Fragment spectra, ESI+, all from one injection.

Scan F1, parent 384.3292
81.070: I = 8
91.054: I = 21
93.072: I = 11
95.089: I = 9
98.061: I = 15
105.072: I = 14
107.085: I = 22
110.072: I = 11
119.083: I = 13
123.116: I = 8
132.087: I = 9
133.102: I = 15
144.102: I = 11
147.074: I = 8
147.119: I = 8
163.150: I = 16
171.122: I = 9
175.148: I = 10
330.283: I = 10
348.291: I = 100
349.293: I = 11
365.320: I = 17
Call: Fragments with one fitting formula: 163.150 C12H19+, 133.102 C10H13+, 81.070 C6H9+. No formula scored well. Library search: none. RT 5.3 min.

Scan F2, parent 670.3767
85.027: I = 5 C4H5O2+
101.071: I = 3
109.101: I = 3
120.078: I = 3
123.048: I = 5
137.060: I = 3
144.101: I = 5 C7H14NO2+
173.091: I = 3
239.188: I = 3
245.188: I = 3
289.213: I = 3
305.243: I = 3
333.243: I = 26 C21H33O3+
334.245: I = 5
351.238: I = 7 C17H35O7+
357.238: I = 3
435.267: I = 14
436.273: I = 6 C24H38NO6+
494.346: I = 100 C28H48NO6+
495.350: I = 30
496.352: I = 5
670.374: I = 21 precursor
Call: C34H56NO12+; most likely C34H55NO12 as [M+H]+. No structure assigned. RT 5.4 min.
Candidates for C34H55NO12 [M+H]+, with the chance of each: C[N+](C)(C)CC(CC(=O)[O-])OC(=O)CCCCCCCCCCCCCCc1cc(O)cc(OC2OC(C(=O)O)C(O)C(O)C2O)c1 (in silico): 0.22 | something else: 0.78

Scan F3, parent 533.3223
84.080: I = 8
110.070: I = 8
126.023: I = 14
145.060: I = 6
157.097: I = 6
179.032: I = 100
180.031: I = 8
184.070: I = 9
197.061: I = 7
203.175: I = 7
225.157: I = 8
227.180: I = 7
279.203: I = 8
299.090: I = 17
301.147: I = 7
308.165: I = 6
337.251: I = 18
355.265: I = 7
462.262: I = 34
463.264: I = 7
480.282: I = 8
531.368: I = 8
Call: Fragments with one fitting formula: 145.060 C5H9N2O3+, 84.080 C5H10N+. No formula scored well. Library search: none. RT 5.4 min.

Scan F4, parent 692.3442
126.022: I = 21 C2H8NO3S+
145.026: I = 9
146.036: I = 5
159.115: I = 5
173.129: I = 5
177.053: I = 100 C10H9O3+
178.057: I = 12
195.063: I = 5
208.065: I = 10 C7H14NO4S+
213.171: I = 5
227.141: I = 8
239.183: I = 5 C15H27S+
325.243: I = 6
337.252: I = 26 C24H33O+
338.242: I = 7
351.243: I = 7
355.267: I = 9
462.264: I = 32
463.265: I = 17
464.265: I = 5
480.275: I = 20
481.286: I = 7
Call: Tentative composition C36H54NO10S+. RT 5.4 min.

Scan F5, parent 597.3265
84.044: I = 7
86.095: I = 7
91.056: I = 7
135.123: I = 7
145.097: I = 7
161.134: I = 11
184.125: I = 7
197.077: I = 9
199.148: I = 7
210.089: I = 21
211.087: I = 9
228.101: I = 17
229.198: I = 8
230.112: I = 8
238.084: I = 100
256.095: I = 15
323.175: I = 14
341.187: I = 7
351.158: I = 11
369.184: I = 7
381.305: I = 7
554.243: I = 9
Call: No formula scored well. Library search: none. RT 5.4 min.

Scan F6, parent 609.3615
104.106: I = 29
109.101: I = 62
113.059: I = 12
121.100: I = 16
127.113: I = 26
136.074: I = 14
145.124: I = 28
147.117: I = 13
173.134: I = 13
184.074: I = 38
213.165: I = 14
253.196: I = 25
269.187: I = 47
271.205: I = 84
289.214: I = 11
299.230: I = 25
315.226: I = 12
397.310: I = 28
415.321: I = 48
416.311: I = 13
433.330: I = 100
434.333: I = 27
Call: Mass differences fit C6H8O6 to 433.330. Fragments with one fitting formula: 104.106 C5H14NO+. Often a marker: 104.106 (choline); isomers are possible. No formula scored well. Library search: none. RT 5.5 min.

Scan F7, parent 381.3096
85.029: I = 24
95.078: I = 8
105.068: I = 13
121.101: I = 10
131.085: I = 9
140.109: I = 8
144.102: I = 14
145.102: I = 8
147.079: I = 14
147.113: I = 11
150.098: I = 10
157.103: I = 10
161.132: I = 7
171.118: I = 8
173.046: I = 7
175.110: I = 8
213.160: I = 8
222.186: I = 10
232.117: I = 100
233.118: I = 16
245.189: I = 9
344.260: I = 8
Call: Fragments with one fitting formula: 85.029 C4H5O2+. No formula scored well. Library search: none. RT 5.5 min.

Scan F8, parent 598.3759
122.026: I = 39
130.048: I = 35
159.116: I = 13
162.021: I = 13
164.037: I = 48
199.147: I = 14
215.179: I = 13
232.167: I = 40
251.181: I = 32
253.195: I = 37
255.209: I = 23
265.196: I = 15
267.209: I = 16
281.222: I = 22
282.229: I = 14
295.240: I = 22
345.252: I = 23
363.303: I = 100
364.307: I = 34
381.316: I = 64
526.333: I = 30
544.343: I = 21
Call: Mass differences fit 3 H2O to 544.343. No formula scored well. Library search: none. RT 5.5 min.

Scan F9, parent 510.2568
86.098: I = 10 C5H12N+
116.071: I = 7 C5H10NO2+
120.082: I = 7 C8H10N+
138.053: I = 7 C5H9NNaO2+
144.059: I = 7
184.072: I = 9
187.038: I = 7
197.131: I = 7
198.133: I = 7
201.104: I = 7 C12H13N2O+
201.169: I = 8
213.161: I = 7
254.113: I = 15
254.205: I = 11
281.129: I = 10
282.111: I = 11
300.120: I = 27
364.216: I = 6
367.198: I = 31 C20H28N2NaO3+
413.202: I = 60 C21H30N2NaO5+ loss of C5H7NO
414.204: I = 13
510.254: I = 100 precursor
Call: Tentative composition C26H37N3NaO6+. Another ion of the same compound would help confirm this. RT 5.7 min.

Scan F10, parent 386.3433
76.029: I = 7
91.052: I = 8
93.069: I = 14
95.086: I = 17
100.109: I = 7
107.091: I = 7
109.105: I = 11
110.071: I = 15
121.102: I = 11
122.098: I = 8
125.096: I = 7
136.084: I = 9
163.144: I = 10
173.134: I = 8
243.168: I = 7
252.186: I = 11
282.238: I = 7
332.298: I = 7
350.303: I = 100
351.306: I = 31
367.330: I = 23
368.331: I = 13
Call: Mass differences fit H2O to 368.331. Fragments with one fitting formula: 122.098 C8H12N+, 121.102 C9H13+. No formula scored well. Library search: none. RT 5.7 min.

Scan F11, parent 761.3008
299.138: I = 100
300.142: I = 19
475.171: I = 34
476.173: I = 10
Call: Tentatively Bilirubin glucuronide, C=CC1=C(C)C(=Cc2[nH]c(Cc3[nH]c(C=C4NC(=O)C(C)=C4C=C)c(C)c3CCC(=O)O)c(CCC(=O)OC3OC(C(=O)O)C(O)C(O)C3O)c2C)NC1=O or a related isomer (C39H44N4O12, [M+H]+). RT 5.7 min.
Candidates for C39H44N4O12 [M+H]+, with the chance of each: Bilirubin glucuronide, C=CC1=C(C)C(=Cc2[nH]c(Cc3[nH]c(C=C4NC(=O)C(C)=C4C=C)c(C)c3CCC(=O)O)c(CCC(=O)OC3OC(C(=O)O)C(O)C(O)C3O)c2C)NC1=O: 0.23 | mono(glucosyluronic acid)bilirubin, C=CC1=C(C)C(=Cc2[nH]c(Cc3[nH]c(C=C4NC(=O)C(C)=C4C=C)c(C)c3CCC(=O)OC3OC(C(=O)O)C(O)C(O)C3O)c(CCC(=O)O)c2C)NC1=O: 0.21 | C=CC1=C(C)C(=Cc2[nH]c(Cc3[nH]c(C=C4NC(=O)C(C)=C4C=C)c(C)c3CCC(=O)O)c(CCC(=O)OC3C(O)C(O)OC(C(=O)O)C3O)c2C)NC1=O: 0.03 | C=CC1=C(C)C(=Cc2[nH]c(Cc3[nH]c(C=C4NC(=O)C(C)=C4C=C)c(C)c3CCC(=O)O)c(CCC(=O)OC3C(O)OC(C(=O)O)C(O)C3O)c2C)NC1=O: 0.03 | something else: 0.50

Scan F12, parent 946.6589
228.132: I = 3
411.249: I = 3
411.291: I = 18 C27H39O3+
412.290: I = 8
427.325: I = 2
429.297: I = 32 C27H41O4+
430.301: I = 14
447.313: I = 9 C27H43O5+
465.321: I = 2
480.334: I = 3
482.258: I = 3
482.346: I = 100
483.348: I = 27
484.353: I = 5
487.304: I = 11
Call: C54H92NO12+; most likely C27H44O6 as [2M+NH4]+. No structure assigned. Class: Steroids and steroid derivatives. Another ion of the same compound would help confirm this. RT 5.7 min.

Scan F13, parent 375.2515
86.095: I = 7
95.088: I = 12
123.046: I = 6
123.081: I = 7 C8H11O+
134.109: I = 6
145.102: I = 11 C11H13+
151.050: I = 6
151.075: I = 100 C9H11O2+
151.110: I = 8
163.116: I = 6
165.091: I = 8 C10H13O2+
171.085: I = 6
173.096: I = 7 C12H13O+
177.093: I = 20 C11H13O2+
178.095: I = 6
187.110: I = 7
191.105: I = 32
201.129: I = 6 C14H17O+
227.128: I = 6 C12H19O4+
228.048: I = 9
331.237: I = 7
343.193: I = 8
Call: Tentative composition C23H35O4+. A better scan would help confirm this. RT 5.7 min.

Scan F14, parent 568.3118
110.071: I = 3
116.068: I = 7
136.072: I = 3
151.075: I = 10 C9H11O2+
159.094: I = 3
170.095: I = 4
191.106: I = 5 C12H15O2+
198.090: I = 67 C13H12NO+
199.094: I = 7
200.101: I = 2
217.082: I = 3
226.040: I = 3
226.086: I = 100 C14H12NO2+
227.088: I = 18
228.090: I = 4
229.150: I = 6
311.173: I = 4 C13H27O8+
321.155: I = 4
339.168: I = 15 C14H27O9+
340.169: I = 3
479.254: I = 3
500.281: I = 3
Call: Tentative composition C29H46NO10+. A better scan would help confirm this. RT 5.8 min.

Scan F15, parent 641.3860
95.089: I = 3
123.083: I = 5
151.075: I = 100 C9H11O2+
152.078: I = 14
165.085: I = 4
175.078: I = 16
191.106: I = 11 C12H15O2+
199.181: I = 8
201.119: I = 3
217.084: I = 10 C13H13O3+
227.175: I = 10
228.182: I = 6
233.122: I = 4
247.096: I = 12 C14H15O4+
261.124: I = 3
291.088: I = 15 C15H15O6+
374.210: I = 4
389.304: I = 7 C25H41O3+
445.331: I = 4 C28H45O4+
447.337: I = 4 C24H47O7+
467.314: I = 21
512.349: I = 4
Call: Tentative composition C34H57O11+. A better scan would help confirm this. RT 6.0 min.

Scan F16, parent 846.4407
107.084: I = 2
119.085: I = 75 C9H11+
120.090: I = 9
129.054: I = 3
135.080: I = 26 C9H11O+
136.082: I = 4
147.066: I = 5 C6H11O4+
281.137: I = 31 C15H21O5+
295.116: I = 6 C15H19O6+
415.211: I = 100
416.212: I = 19
417.222: I = 4
432.234: I = 3
437.193: I = 20
438.196: I = 3
Call: Tentative composition C48H64NO12+. Another ion of the same compound would help confirm this. RT 6.0 min.

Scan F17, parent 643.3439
109.102: I = 2
147.118: I = 2
151.075: I = 6 C9H11O2+
192.113: I = 2
199.021: I = 3
227.172: I = 6
243.142: I = 2
317.245: I = 4
415.320: I = 2
456.276: I = 2
467.312: I = 100 C28H44NaO4+
468.314: I = 23
469.315: I = 4
643.348: I = 13 precursor
Call: C34H52NaO10+; most likely C34H52O10 as [M+Na]+. No structure assigned. RT 6.0 min.

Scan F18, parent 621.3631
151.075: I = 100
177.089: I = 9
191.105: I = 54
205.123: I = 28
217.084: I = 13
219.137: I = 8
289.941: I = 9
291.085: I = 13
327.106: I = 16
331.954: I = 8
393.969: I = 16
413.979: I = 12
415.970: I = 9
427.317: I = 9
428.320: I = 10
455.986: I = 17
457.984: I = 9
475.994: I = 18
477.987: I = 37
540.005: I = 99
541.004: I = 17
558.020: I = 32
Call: C34H53O10+; most likely C34H52O10 as [M+H]+. No structure assigned. Some main peaks are unassigned, so the spectrum may be mixed. RT 6.0 min.

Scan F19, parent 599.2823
120.088: I = 3
126.026: I = 3
141.099: I = 4
151.078: I = 12
175.116: I = 3
181.015: I = 3
187.106: I = 3
191.101: I = 8
192.106: I = 3
201.085: I = 4
203.176: I = 4
205.121: I = 3
241.196: I = 3
257.141: I = 3
337.269: I = 3
421.257: I = 3
423.250: I = 100 C25H36NaO4+
424.249: I = 28
424.357: I = 3
440.232: I = 3
597.360: I = 3
599.284: I = 13 precursor
Call: Tentative composition C31H44NaO10+. A better scan would help confirm this. RT 6.0 min.

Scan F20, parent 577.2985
149.133: I = 9 C11H17+
151.074: I = 100 C9H11O2+
152.077: I = 15
161.132: I = 8 C12H17+
173.131: I = 7 C13H17+
175.076: I = 49 C11H11O2+
175.113: I = 8 C12H15O+
177.090: I = 20 C11H13O2+
191.106: I = 86 C12H15O2+
201.095: I = 8
205.121: I = 22 C13H17O2+
207.137: I = 6 C13H19O2+
215.073: I = 7 C13H11O3+
217.085: I = 50 C13H13O3+
218.092: I = 11
219.141: I = 9 C14H19O2+
247.095: I = 27 C14H15O4+
248.092: I = 9
255.100: I = 10 C16H15O3+
263.199: I = 20 C17H27O2+
291.087: I = 17 C15H15O6+
383.258: I = 8 C25H35O3+
Call: Tentative composition C31H45O10+. RT 6.0 min.

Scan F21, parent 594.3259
95.085: I = 11 C7H11+
121.101: I = 9 C9H13+
141.015: I = 12
149.124: I = 8
151.074: I = 100 C9H11O2+
152.078: I = 17
163.149: I = 9 C12H19+
175.077: I = 8 C11H11O2+
177.090: I = 12 C11H13O2+
178.094: I = 6
187.127: I = 7
191.104: I = 35
192.103: I = 7 C11H14NO2+
203.174: I = 10
205.121: I = 16 C13H17O2+
217.087: I = 10 C13H13O3+
219.175: I = 7 C15H23O+
227.176: I = 11
247.094: I = 8
263.196: I = 7
291.086: I = 13 C15H15O6+
401.272: I = 7 C25H37O4+
Call: C31H48NO10+; most likely C31H44O10 as [M+NH4]+. No structure assigned. A better scan would help confirm this. RT 6.0 min.

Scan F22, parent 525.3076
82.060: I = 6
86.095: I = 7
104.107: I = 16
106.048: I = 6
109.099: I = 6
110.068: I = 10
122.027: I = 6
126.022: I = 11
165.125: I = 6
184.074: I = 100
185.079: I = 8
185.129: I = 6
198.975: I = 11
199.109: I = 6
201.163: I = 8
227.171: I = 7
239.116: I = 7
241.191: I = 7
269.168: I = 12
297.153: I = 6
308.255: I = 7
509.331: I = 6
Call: Fragments with one fitting formula: 104.107 C5H14NO+, 86.095 C5H12N+. Often a marker: 104.107 (choline); isomers are possible. No formula scored well. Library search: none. RT 6.1 min.

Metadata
Sample origin: Mus musculus
Acquired on: maXis
Study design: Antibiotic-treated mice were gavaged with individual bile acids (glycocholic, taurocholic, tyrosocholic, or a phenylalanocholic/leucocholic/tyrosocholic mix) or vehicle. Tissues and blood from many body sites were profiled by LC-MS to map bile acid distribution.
Material: jejunum
Treatment: vehicle gavage
Method: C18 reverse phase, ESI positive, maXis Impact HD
Extract: methanol-water (7:3)
Health: healthy
Background: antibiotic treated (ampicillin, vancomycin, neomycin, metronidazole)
Data set: Antibiotic Mice All Tissue
MassIVE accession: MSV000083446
